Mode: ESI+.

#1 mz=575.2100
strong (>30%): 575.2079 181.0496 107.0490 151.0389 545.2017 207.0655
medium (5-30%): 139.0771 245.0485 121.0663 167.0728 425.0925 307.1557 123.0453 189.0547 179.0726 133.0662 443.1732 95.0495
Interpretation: Likely formula C27H36O12 ([M+Na]+, ion C27H36NaO12+). This ion alone may not settle the call. Estimated probability 0.74. Eluted at 2.7 min.
Peak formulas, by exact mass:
- 95.0495 C6H7O+
- 107.0490 C7H7O+
- 123.0453 C7H7O2+
- 151.0389 C8H7O3+
- 181.0496 C9H9O4+
- 189.0547 C11H9O3+
- 207.0655 C11H11O4+
- 245.0485 C6H13O10+
- 307.1557 C17H23O5+
- 443.1732 C24H27O8+ (loss of C3H9NaO4)
- 545.2017 C26H34NaO11+ (loss of CH2O)
- 575.2079 precursor

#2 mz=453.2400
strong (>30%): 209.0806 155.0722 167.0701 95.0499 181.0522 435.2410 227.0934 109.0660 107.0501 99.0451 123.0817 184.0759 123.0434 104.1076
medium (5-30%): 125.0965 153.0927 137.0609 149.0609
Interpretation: Small ions: 109.0660 C7H9O+, 107.0501 C7H7O+, 104.1076 C5H14NO+, 99.0451 C5H7O2+. Candidate ion formulas, none certain: C23H37N2O5S+, score 0.09. Eluted at 2.7 min.

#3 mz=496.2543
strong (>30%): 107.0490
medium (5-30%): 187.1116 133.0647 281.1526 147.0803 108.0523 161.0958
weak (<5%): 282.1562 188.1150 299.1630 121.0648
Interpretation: Tentatively OCC1OC(OC(CCc2ccc(O)cc2)CC(O)CCc2ccc(O)cc2)C(O)C(O)C1O or a related isomer (C25H34O9, [M+NH4]+). Estimated probability 0.52. Eluted at 2.7 min.
Ranked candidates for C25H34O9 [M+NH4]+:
- 0.52 OCC1OC(OC(CCc2ccc(O)cc2)CC(O)CCc2ccc(O)cc2)C(O)C(O)C1O
- 0.06 OCC1OC(OC(CCc2ccc(O)cc2)C(O)CCCc2ccc(O)cc2)C(O)C(O)C1O
- 0.42 something else
Peak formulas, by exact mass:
- 107.0490 C7H7O+
- 133.0647 C9H9O+
- 147.0803 C10H11O+
- 161.0958 C11H13O+
- 187.1116 C13H15O+

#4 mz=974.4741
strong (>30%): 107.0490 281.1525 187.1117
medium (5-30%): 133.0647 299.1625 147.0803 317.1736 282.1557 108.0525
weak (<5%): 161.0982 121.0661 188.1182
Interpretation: Tentatively OCC1OC(OC(CCc2ccc(O)cc2)CC(O)CCc2ccc(O)cc2)C(O)C(O)C1O or a related isomer (C25H34O9, [2M+NH4]+). This ion alone may not settle the call. Estimated probability 0.56. Eluted at 2.7 min.
Peak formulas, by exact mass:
- 107.0490 C7H7O+
- 121.0661 C8H9O+
- 133.0647 C9H9O+
- 147.0803 C10H11O+
- 187.1117 C13H15O+
- 281.1525 C19H21O2+
- 299.1625 C19H23O3+
- 317.1736 C19H25O4+

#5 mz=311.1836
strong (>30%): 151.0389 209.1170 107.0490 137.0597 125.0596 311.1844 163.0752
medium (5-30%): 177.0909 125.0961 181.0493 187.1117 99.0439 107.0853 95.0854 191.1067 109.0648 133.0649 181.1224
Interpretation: Tentative composition C17H27O5+. This ion alone may not settle the call. Estimated probability 0.78. Eluted at 2.7 min.
Peak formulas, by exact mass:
- 95.0854 C7H11+
- 99.0439 C5H7O2+
- 107.0490 C7H7O+
- 107.0853 C8H11+
- 109.0648 C7H9O+
- 125.0596 C7H9O2+ (loss of C10H18O3)
- 133.0649 C9H9O+ (loss of C8H18O4)
- 137.0597 C8H9O2+ (loss of C9H18O3)
- 151.0389 C8H7O3+ (loss of C9H20O2)
- 163.0752 C10H11O2+ (loss of C7H16O3)
- 177.0909 C11H13O2+ (loss of C6H14O3)
- 181.0493 C9H9O4+ (loss of C8H18O)
- 181.1224 C11H17O2+ (loss of C6H10O3)
- 191.1067 C12H15O2+ (loss of C5H12O3)
- 209.1170 C12H17O3+ (loss of C5H10O2)
- 311.1844 precursor

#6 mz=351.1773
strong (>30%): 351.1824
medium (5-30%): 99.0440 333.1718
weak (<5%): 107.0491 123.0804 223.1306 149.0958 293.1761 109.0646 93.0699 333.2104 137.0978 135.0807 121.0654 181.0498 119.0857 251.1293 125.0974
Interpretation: Small ions: 119.0857 C9H11+, 93.0699 C7H9+. Candidate ion formulas, none certain: C19H27O6+, score 0.13. Eluted at 2.8 min.

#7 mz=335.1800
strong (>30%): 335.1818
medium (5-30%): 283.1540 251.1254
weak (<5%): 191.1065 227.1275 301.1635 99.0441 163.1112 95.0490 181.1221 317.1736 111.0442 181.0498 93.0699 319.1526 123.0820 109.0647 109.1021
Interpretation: Likely formula C17H28O5 ([M+Na]+, ion C17H28NaO5+). This scan alone may not settle the call. Estimated probability 0.74. Eluted at 2.8 min.
Peak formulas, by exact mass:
- 93.0699 C7H9+
- 95.0490 C6H7O+
- 99.0441 C5H7O2+
- 109.0647 C7H9O+
- 109.1021 C8H13+
- 111.0442 C6H7O2+
- 163.1112 C11H15O+ (loss of C6H13NaO4)
- 181.0498 C9H9O4+ (loss of C8H19NaO)
- 181.1221 C11H17O2+ (loss of C6H11NaO3)
- 191.1065 C12H15O2+ (loss of C5H13NaO3)
- 227.1275 C12H19O4+ (loss of C5H9NaO)
- 317.1736 C17H26NaO4+ (loss of H2O)
- 319.1526 C16H24NaO5+ (loss of CH4)
- 335.1818 precursor

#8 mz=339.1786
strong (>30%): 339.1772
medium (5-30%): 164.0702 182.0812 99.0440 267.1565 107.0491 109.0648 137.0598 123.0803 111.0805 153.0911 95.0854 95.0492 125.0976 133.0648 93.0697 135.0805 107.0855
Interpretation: Small ions: 107.0855 C8H11+, 95.0854 C7H11+, 93.0697 C7H9+. Eluted at 2.8 min.

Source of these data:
Organism or sample type: Homo sapiens
Instrument: Q Exactive
Preparation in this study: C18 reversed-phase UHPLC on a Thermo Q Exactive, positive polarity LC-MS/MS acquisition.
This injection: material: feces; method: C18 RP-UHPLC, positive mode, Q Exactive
Data set: ONR HumanStudy
Tags: Sleep
Accession: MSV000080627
